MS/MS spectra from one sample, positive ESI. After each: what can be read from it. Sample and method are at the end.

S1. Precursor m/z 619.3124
588.294;3 587.289;9(C33H39N4O6+ loss of CH4O)
420.225;13 419.221;100(C27H31O4+)
405.201;3 404.197;24(C24H26N3O3+)
252.162;12(C17H20N2+•) 237.139;3
194.081;5(C10H12NO3+) 180.102;6(C10H14NO2+)
120.081;4 86.097;8(C5H12N+)
72.081;4(C4H10N+) 70.065;7(C4H8N+)
Which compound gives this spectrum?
Ion formula probably C34H43N4O7+. tR 221 s.

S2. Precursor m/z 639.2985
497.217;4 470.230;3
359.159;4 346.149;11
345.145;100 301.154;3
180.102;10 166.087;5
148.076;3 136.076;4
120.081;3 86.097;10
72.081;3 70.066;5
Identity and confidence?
Low-mass fragments fit 86.097 C5H12N+, 70.066 C4H8N+. tR 221 s.

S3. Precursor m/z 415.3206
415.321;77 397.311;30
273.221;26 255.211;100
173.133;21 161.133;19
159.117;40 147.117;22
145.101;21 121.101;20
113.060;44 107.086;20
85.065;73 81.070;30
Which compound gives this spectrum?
Neutral losses: H2O to 397.311. Low-mass fragments fit 173.133 C13H17+, 161.133 C12H17+, 159.117 C12H15+, 147.117 C11H15+, 145.101 C11H13+, 121.101 C9H13+, 107.086 C8H11+, 85.065 C5H9O+, 81.070 C6H9+. tR 222 s.

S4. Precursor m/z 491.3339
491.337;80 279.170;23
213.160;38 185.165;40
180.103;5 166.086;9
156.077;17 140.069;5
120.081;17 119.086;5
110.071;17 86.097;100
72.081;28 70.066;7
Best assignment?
Low-mass fragments fit 120.081 C8H10N+, 119.086 C9H11+, 86.097 C5H12N+, 72.081 C4H10N+, 70.066 C4H8N+. Often a marker: 120.081 (phenylalanine immonium), 86.097 (leucine or isoleucine immonium); isomers are possible. tR 222 s.

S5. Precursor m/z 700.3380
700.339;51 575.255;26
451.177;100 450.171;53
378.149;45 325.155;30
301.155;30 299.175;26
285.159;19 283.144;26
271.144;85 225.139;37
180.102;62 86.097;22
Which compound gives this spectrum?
Low-mass fragments fit 86.097 C5H12N+. Often a marker: 86.097 (leucine or isoleucine immonium); isomers are possible. tR 223 s.

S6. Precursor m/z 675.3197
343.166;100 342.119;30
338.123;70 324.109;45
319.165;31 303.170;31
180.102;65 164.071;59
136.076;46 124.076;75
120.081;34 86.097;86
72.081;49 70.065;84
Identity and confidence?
Low-mass fragments fit 136.076 C8H10NO+, 120.081 C8H10N+, 86.097 C5H12N+, 72.081 C4H10N+, 70.065 C4H8N+. Often a marker: 136.076 (tyrosine immonium), 120.081 (phenylalanine immonium), 86.097 (leucine or isoleucine immonium); isomers are possible. tR 223 s.

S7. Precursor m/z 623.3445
592.321;7 591.319;26(C33H43N4O6+ loss of CH4O)
468.249;13(C26H34N3O5+) 467.240;43
466.234;100(C26H32N3O5+) 438.203;6(C24H28N3O5+)
394.213;8(C23H28N3O3+) 348.207;4
344.173;13(C19H24N2O4+•) 343.166;20(C19H23N2O4+)
335.199;4 301.154;10(C17H21N2O3+)
299.139;12(C17H19N2O3+) 180.102;6(C10H14NO2+)
Which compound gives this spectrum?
Ion formula probably C34H47N4O7+. tR 224 s.

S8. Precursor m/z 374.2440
374.242;8(C21H32N3O3+ (precursor)) 357.178;5
356.267;9 355.264;11
232.095;76 220.178;7
219.175;100(C15H23O+) 156.077;71(C6H10N3O2+)
135.117;5(C10H15+) 119.086;6(C9H11+)
110.071;16(C5H8N3+) 107.085;6(C8H11+)
95.086;6(C7H11+) 81.070;7(C6H9+)
What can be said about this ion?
Likely formula C21H31N3O3 ([M+H]+, ion C21H32N3O3+). Class: Carboxylic acids and derivatives. This scan alone may not settle the call. tR 224 s.
Ranked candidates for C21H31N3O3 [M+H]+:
- CC(C)(C)c1cc(CNC(Cc2cnc[nH]2)C(=O)O)cc(C(C)(C)C)c1O (in silico): 0.18
- not listed: 0.82
